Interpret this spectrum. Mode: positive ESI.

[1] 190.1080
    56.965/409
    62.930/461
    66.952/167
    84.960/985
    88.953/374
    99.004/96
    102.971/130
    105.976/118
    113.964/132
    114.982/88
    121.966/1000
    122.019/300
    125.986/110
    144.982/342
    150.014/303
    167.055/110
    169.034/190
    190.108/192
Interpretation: Ion formula probably C9H12N5+. A better scan would help confirm this. Some main peaks are unassigned, so the spectrum may be mixed. Retention time: 1317 s.

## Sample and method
Sample origin: Arabidopsis thaliana
Mass spectrometer: Q Exactive
Material: leaves
Setting: ambient light
Genotype: wild type (Col)
Time: 1 h after wounding
Extract: methanol-water (1:1)
Treatment: wounding
Method: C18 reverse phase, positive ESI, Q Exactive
Project: Athaliana WT mutant 0-6h positive mode
Repository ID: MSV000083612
